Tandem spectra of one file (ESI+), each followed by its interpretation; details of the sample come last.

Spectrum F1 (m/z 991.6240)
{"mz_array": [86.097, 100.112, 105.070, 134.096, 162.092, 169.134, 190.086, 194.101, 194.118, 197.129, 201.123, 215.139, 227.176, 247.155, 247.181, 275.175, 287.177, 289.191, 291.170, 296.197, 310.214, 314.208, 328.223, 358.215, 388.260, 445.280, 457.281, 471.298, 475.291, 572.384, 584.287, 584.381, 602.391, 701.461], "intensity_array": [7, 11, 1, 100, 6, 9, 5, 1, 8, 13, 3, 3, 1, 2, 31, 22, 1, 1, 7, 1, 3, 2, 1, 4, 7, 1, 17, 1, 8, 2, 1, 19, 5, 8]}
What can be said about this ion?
Fragments with one fitting formula: 169.134 C9H17N2O+, 134.096 C9H12N+, 100.112 C6H14N+, 86.097 C5H12N+. Observed at 576 s.

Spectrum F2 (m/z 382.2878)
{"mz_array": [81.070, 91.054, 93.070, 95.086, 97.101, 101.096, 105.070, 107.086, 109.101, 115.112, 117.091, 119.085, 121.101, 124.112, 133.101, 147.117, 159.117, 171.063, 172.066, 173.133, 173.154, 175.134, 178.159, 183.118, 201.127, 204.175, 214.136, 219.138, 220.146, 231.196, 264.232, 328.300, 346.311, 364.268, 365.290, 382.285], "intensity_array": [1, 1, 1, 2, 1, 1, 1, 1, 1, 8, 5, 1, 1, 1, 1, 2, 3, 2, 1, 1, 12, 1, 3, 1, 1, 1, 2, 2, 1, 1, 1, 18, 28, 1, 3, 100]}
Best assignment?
Losses from the precursor: HCl to 346.311. Fragments with one fitting formula: 173.154 C10H21O2+, 159.117 C12H15+, 147.117 C11H15+, 117.091 C6H13O2+, 115.112 C7H15O+, 95.086 C7H11+, 93.070 C7H9+. Observed at 582 s.

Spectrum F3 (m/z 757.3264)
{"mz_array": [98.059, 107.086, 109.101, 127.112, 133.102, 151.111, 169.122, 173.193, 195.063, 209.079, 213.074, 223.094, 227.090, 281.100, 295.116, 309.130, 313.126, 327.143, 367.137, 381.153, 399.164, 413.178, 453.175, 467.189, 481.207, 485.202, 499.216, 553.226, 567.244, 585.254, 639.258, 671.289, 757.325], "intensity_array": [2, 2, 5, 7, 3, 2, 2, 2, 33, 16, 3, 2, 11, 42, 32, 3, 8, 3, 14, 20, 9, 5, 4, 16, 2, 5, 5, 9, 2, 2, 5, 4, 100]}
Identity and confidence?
Likely formula C34H54O17 ([M+Na]+, ion C34H54NaO17+). Likely class: Carboxylic acids and derivatives. This ion alone may not settle the call. Confidence 0.87. Observed at 589 s.
Peaks:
- m/z 757.325 C34H54NaO17+ precursor
- m/z 585.254 C28H41O13+
- m/z 567.244 C28H39O12+
- m/z 553.226 C25H38NaO12+
- m/z 499.216 C22H36NaO11+
- m/z 485.202 C23H33O11+
- m/z 481.207 C24H33O10+
- m/z 467.189 C21H32NaO10+
- m/z 453.175 C22H29O10+
- m/z 413.178 C18H30NaO9+
- m/z 399.164 C19H27O9+
- m/z 381.153 C17H26NaO8+
- m/z 367.137 C16H24NaO8+
- m/z 327.143 C16H23O7+
- m/z 313.126 C13H22NaO7+
- m/z 309.130 C14H22NaO6+
- m/z 295.116 C13H20NaO6+
- m/z 281.100 C12H18NaO6+
- m/z 227.090 C9H16NaO5+
- m/z 223.094 C10H16NaO4+
- m/z 213.074 C8H14NaO5+
- m/z 209.079 C9H14NaO4+
- m/z 195.063 C8H12NaO4+
- m/z 169.122 C10H17O2+
- m/z 151.111 C10H15O+
- m/z 133.102 C10H13+
- m/z 127.112 C8H15O+
- m/z 109.101 C8H13+

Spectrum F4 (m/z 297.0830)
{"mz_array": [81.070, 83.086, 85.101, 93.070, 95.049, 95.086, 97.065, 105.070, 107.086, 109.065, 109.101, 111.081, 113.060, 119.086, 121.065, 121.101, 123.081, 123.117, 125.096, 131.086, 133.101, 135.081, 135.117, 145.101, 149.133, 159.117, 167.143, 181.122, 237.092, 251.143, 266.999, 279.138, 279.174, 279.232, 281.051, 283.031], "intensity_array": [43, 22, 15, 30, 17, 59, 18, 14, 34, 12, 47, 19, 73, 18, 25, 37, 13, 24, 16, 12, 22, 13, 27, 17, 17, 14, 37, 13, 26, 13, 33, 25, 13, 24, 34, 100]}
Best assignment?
Fragments with one fitting formula: 145.101 C11H13+, 133.101 C10H13+, 123.081 C8H11O+, 121.065 C8H9O+, 119.086 C9H11+, 113.060 C6H9O2+, 111.081 C7H11O+, 109.065 C7H9O+, 107.086 C8H11+, 105.070 C8H9+, 97.065 C6H9O+, 95.086 C7H11+, 95.049 C6H7O+, 93.070 C7H9+, 85.101 C6H13+, 83.086 C6H11+, 81.070 C6H9+. Observed at 598 s.

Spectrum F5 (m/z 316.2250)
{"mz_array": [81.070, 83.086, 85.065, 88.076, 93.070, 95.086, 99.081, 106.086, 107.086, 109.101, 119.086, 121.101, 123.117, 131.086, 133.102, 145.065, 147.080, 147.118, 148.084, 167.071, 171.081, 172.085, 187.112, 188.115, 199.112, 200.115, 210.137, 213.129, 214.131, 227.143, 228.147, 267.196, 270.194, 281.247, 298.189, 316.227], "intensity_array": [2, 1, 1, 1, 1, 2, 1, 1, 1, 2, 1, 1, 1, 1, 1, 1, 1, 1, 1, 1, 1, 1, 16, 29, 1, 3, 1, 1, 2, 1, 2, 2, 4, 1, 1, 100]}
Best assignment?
Fragments with one fitting formula: 109.101 C8H13+, 95.086 C7H11+, 81.070 C6H9+. Observed at 609 s.

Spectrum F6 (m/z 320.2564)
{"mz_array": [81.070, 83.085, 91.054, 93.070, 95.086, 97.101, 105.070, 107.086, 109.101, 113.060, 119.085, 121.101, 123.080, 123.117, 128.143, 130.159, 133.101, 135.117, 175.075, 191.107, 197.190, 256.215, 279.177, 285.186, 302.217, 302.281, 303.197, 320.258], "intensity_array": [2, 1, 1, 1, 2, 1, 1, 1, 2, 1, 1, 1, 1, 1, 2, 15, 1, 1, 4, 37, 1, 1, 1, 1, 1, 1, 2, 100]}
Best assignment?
Fragments with one fitting formula: 130.159 C8H20N+, 128.143 C8H18N+. Observed at 610 s.

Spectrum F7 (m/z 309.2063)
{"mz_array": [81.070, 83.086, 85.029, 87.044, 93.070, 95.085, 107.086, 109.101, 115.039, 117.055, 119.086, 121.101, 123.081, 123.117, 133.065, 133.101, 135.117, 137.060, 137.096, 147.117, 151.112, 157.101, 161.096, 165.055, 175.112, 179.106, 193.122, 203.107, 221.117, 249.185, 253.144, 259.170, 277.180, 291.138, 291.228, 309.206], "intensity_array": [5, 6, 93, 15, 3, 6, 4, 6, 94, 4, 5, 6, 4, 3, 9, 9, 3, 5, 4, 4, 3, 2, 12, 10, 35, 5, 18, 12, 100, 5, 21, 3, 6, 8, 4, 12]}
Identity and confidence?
Likely formula C18H28O4 ([M+H]+, ion C18H29O4+). Confidence 0.83. Observed at 619 s.
Peaks:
- m/z 309.206 C18H29O4+ precursor
- m/z 277.180 C17H25O3+
- m/z 253.144 C14H21O4+
- m/z 249.185 C16H25O2+
- m/z 221.117 C13H17O3+
- m/z 193.122 C12H17O2+
- m/z 179.106 C11H15O2+
- m/z 175.112 C12H15O+
- m/z 165.055 C9H9O3+
- m/z 161.096 C11H13O+
- m/z 147.117 C11H15+
- m/z 137.096 C9H13O+
- m/z 137.060 C8H9O2+
- m/z 133.101 C10H13+
- m/z 133.065 C9H9O+
- m/z 121.101 C9H13+
- m/z 119.086 C9H11+
- m/z 117.055 C5H9O3+
- m/z 115.039 C5H7O3+
- m/z 109.101 C8H13+
- m/z 95.085 C7H11+
- m/z 87.044 C4H7O2+
- m/z 85.029 C4H5O2+
- m/z 83.086 C6H11+
- m/z 81.070 C6H9+

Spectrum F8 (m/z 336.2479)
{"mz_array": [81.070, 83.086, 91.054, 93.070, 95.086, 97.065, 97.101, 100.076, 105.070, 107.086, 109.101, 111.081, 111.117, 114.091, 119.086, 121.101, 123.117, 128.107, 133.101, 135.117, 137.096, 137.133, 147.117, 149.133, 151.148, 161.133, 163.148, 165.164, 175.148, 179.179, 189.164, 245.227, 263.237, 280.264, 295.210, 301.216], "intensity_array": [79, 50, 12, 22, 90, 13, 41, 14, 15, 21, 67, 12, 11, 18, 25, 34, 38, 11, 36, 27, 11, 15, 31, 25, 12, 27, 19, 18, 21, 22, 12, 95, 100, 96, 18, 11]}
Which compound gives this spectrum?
Fragments with one fitting formula: 165.164 C12H21+, 163.148 C12H19+, 161.133 C12H17+, 151.148 C11H19+, 149.133 C11H17+, 147.117 C11H15+, 137.133 C10H17+, 135.117 C10H15+, 133.101 C10H13+, 128.107 C7H14NO+, 123.117 C9H15+, 121.101 C9H13+, 119.086 C9H11+, 114.091 C6H12NO+, 111.117 C8H15+, 111.081 C7H11O+, 109.101 C8H13+, 107.086 C8H11+, 105.070 C8H9+, 100.076 C5H10NO+, 97.101 C7H13+, 97.065 C6H9O+, 95.086 C7H11+, 93.070 C7H9+, 91.054 C7H7+, 83.086 C6H11+, 81.070 C6H9+. Observed at 628 s.

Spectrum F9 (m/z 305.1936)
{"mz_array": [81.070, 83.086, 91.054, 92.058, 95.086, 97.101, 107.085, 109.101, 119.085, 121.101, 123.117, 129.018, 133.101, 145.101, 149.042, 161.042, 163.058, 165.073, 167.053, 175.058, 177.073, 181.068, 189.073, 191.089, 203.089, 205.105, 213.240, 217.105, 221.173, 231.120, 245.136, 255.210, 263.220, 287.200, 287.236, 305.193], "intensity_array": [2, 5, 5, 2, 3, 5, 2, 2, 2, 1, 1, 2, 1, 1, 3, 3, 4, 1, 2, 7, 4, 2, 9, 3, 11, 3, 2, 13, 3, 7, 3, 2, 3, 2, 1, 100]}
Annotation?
Ion formula probably C19H29OS+. Confidence 0.82. Observed at 634 s.
Peaks:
- m/z 305.193 C19H29OS+ precursor
- m/z 255.210 C19H27+
- m/z 245.136 C16H21S+
- m/z 231.120 C15H19S+
- m/z 217.105 C14H17S+
- m/z 205.105 C13H17S+
- m/z 203.089 C13H15S+
- m/z 191.089 C12H15S+
- m/z 189.073 C12H13S+
- m/z 181.068 C10H13OS+
- m/z 177.073 C11H13S+
- m/z 175.058 C11H11S+
- m/z 167.053 C9H11OS+
- m/z 165.073 C10H13S+
- m/z 163.058 C10H11S+
- m/z 161.042 C10H9S+
- m/z 149.042 C9H9S+
- m/z 145.101 C11H13+
- m/z 133.101 C10H13+
- m/z 123.117 C9H15+
- m/z 121.101 C9H13+
- m/z 119.085 C9H11+
- m/z 109.101 C8H13+
- m/z 107.085 C8H11+
- m/z 97.101 C7H13+
- m/z 95.086 C7H11+
- m/z 91.054 C7H7+
- m/z 83.086 C6H11+
- m/z 81.070 C6H9+

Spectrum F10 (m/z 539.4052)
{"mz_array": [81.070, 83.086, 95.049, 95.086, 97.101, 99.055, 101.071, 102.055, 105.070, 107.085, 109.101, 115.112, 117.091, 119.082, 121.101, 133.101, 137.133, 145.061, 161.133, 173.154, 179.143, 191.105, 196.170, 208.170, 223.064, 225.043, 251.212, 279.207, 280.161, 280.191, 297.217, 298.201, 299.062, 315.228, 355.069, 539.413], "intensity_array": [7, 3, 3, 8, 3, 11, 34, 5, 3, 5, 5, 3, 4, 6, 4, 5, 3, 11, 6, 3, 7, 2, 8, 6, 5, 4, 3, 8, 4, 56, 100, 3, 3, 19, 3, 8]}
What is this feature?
Likely formula C30H54N2O6 ([M+H]+, ion C30H55N2O6+). Confidence 0.84. Observed at 634 s.
Peaks:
- m/z 315.228 C16H31N2O4+
- m/z 297.217 C16H29N2O3+
- m/z 280.191 C16H26NO3+
- m/z 279.207 C16H27N2O2+
- m/z 208.170 C13H22NO+
- m/z 196.170 C12H22NO+
- m/z 179.143 C12H19O+
- m/z 161.133 C12H17+
- m/z 145.061 C5H9N2O3+
- m/z 133.101 C10H13+
- m/z 121.101 C9H13+
- m/z 119.082 C4H11N2O2+
- m/z 109.101 C8H13+
- m/z 107.085 C8H11+
- m/z 102.055 C4H8NO2+
- m/z 101.071 C4H9N2O+
- m/z 99.055 C4H7N2O+
- m/z 95.086 C7H11+
- m/z 81.070 C6H9+

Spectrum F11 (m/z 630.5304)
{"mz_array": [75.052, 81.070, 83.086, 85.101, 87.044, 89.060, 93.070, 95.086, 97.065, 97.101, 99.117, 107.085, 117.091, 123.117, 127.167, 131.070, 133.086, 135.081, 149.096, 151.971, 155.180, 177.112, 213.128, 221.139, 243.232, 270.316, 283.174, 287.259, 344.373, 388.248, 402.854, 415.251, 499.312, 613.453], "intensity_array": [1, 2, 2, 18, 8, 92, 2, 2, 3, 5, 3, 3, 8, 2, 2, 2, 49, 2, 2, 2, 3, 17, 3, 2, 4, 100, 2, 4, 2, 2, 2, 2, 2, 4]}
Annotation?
Ion formula probably C36H72NO7+. Confidence 0.55. Observed at 635 s.
Peaks:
- m/z 270.316 C18H40N+
- m/z 117.091 C6H13O2+
- m/z 97.101 C7H13+
- m/z 87.044 C4H7O2+
- m/z 85.101 C6H13+

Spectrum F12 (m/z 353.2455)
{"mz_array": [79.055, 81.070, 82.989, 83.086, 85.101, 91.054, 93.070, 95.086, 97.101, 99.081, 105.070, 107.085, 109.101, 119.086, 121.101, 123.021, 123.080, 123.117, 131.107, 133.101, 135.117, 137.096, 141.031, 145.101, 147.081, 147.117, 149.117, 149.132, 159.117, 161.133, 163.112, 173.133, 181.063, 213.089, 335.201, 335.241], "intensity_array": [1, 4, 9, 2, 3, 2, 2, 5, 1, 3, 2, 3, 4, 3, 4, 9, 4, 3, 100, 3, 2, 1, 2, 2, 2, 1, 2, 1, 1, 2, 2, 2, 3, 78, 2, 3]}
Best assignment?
Fragments with one fitting formula: 131.107 C7H15O2+. Ranked ion formulas (unconfirmed): C17H38O5P+, score 0.16. Observed at 638 s.

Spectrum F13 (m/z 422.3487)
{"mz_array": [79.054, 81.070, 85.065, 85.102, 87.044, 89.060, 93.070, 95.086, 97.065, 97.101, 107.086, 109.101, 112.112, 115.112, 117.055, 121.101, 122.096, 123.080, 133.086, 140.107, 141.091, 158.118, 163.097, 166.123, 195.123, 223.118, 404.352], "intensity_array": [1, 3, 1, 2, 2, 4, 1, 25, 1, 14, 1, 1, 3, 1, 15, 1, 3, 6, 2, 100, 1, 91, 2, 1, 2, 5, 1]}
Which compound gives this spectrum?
Ion formula probably C22H48NO6+. Confidence 0.77. Observed at 680 s.
Peaks:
- m/z 223.118 C9H19O6+
- m/z 158.118 C8H16NO2+
- m/z 123.080 C8H11O+
- m/z 117.055 C5H9O3+
- m/z 97.101 C7H13+
- m/z 95.086 C7H11+

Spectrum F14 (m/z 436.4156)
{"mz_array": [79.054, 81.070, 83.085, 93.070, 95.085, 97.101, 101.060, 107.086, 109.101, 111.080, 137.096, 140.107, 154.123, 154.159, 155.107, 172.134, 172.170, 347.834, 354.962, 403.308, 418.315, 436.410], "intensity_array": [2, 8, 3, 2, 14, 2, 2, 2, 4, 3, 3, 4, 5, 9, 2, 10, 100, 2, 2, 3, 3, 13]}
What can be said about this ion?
Tentatively the lipid NAE 26:2 (C28H53NO2, [M+H]+). Confidence 0.61. Observed at 719 s.
Peaks:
- m/z 436.410 C28H54NO2+ precursor
- m/z 172.170 C10H22NO+
- m/z 172.134 C9H18NO2+
- m/z 154.159 C10H20N+
- m/z 154.123 C9H16NO+
- m/z 140.107 C8H14NO+
- m/z 95.085 C7H11+
- m/z 81.070 C6H9+

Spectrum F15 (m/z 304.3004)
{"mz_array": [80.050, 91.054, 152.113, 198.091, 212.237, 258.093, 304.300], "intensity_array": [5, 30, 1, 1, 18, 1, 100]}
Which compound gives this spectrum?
Ion formula C21H38N+; adduct and structure open. A better scan would help confirm this. Confidence 0.97. Observed at 747 s.
Peaks:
- m/z 304.300 C21H38N+ precursor
- m/z 212.237 C14H30N+
- m/z 91.054 C7H7+
- m/z 80.050 C5H6N+

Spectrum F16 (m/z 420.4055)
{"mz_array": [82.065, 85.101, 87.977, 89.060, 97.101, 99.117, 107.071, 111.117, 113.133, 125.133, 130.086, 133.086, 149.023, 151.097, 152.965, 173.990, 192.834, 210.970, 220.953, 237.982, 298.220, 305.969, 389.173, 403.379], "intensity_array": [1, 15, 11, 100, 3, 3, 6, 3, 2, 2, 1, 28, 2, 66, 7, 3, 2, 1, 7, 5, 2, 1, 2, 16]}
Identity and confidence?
[M+NH4]+ of C24H50O4; a weak lead is 2-[2-(2-octadecoxyethoxy)ethoxy]ethanol, CCCCCCCCCCCCCCCCCCOCCOCCOCCO or something close to it. Likely class: Organooxygen compounds. Confidence 0.64. Observed at 765 s.
Ranked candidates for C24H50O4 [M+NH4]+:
- 0.64 2-[2-(2-octadecoxyethoxy)ethoxy]ethanol, CCCCCCCCCCCCCCCCCCOCCOCCOCCO
- 0.03 CC(C)CCCCCCCCCCCCCCCOCCOCCOCCO (in silico)
- 0.33 something else
Peaks:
- m/z 403.379 C24H51O4+
- m/z 151.097 C6H15O4+
- m/z 107.071 C4H11O3+
- m/z 85.101 C6H13+

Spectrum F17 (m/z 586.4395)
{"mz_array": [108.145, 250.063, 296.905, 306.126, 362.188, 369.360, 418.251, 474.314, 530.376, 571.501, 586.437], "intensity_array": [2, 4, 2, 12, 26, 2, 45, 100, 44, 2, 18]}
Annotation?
Likely formula C36H60NO3P ([M+H]+, ion C36H61NO3P+). Likely class: Benzene and substituted derivatives. Confidence 0.82. Observed at 776 s.
Ranked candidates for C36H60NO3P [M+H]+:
- 0.11 CCCCN(CCCC)P(=O)(Oc1ccc(C(C)(C)C)cc1C(C)(C)C)Oc1ccc(C(C)(C)C)cc1C(C)(C)C (in silico)
- 0.03 CC(C)(C)c1cc(C(C)(C)C)c(OP(N)(=O)Oc2c(C(C)(C)C)cc(C(C)(C)C)cc2C(C)(C)C)c(C(C)(C)C)c1 (in silico)
- 0.86 something else
Peaks:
- m/z 586.437 C36H61NO3P+ precursor
- m/z 530.376 C32H53NO3P+
- m/z 474.314 C28H45NO3P+
- m/z 418.251 C24H37NO3P+
- m/z 362.188 C20H29NO3P+
- m/z 306.126 C16H21NO3P+
- m/z 250.063 C12H13NO3P+

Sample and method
Source given for the study: environmental samples
MS platform: Q Exactive
Preparation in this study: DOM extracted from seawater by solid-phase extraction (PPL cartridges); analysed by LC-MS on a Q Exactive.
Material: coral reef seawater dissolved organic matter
Extract: solid-phase extraction (PPL)
Setting: coral reef
Method: Q Exactive LC-MS
Dataset: DOM - Curacao Coral Reef
